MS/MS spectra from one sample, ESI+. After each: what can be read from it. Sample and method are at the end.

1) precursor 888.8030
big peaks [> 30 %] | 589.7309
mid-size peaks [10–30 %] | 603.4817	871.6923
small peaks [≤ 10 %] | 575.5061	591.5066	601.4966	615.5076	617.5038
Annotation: Best ion formula, uncertain: C56H106NO6+. Retention 1683 s.

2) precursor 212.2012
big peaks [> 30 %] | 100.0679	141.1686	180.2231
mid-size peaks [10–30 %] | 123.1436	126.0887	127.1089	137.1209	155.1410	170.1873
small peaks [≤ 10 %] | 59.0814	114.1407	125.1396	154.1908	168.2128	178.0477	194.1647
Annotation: Likely formula C13H25NO ([M+H]+, ion C13H26NO+). Much of the strong signal is not assigned to this ion. Retention 1677 s.

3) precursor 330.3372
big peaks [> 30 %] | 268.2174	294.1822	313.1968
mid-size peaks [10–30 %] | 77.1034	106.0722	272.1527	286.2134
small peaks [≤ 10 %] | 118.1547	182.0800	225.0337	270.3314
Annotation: Best ion formula, uncertain: C20H44NO2+. Much of the strong signal is not assigned to this ion. Retention 1681 s.

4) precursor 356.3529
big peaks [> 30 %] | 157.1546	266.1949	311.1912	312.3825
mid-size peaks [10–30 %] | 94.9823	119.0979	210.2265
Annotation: Composition C22H46NO2+; not identified further. Retention 1678 s.

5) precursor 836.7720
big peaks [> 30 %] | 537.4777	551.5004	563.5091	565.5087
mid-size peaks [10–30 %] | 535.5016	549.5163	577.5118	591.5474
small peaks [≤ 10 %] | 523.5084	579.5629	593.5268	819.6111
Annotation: Composition C52H102NO6+; not identified further. Retention 1688 s.

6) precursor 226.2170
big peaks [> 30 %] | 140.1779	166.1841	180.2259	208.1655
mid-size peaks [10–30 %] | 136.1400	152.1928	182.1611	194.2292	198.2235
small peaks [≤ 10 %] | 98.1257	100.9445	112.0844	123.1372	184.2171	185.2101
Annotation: Composition C14H28NO+; not identified further. This scan alone may not settle the call. Much of the strong signal is not assigned to this ion. Retention 1682 s.

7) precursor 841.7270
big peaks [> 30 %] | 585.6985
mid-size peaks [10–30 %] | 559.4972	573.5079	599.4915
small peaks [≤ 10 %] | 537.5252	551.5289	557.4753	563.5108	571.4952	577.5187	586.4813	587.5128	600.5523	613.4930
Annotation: Composition C52H98NaO6+; not identified further. This scan alone may not settle the call. Retention 1684 s.

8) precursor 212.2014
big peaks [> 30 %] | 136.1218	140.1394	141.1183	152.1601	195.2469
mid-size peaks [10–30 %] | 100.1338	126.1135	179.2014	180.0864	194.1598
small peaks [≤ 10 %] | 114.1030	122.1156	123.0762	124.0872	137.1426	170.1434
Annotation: Best ion formula, uncertain: C13H26NO+. This scan alone may not settle the call. Much of the strong signal is not assigned to this ion. Retention 1685 s.

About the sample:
Organism: Homo sapiens
Instrument: LTQ Orbitrap Velos
Strain: HEK293T
Time: 48 h
Treatment: viral protein NSP5 C145A mutant plasmid
Material: cells
Data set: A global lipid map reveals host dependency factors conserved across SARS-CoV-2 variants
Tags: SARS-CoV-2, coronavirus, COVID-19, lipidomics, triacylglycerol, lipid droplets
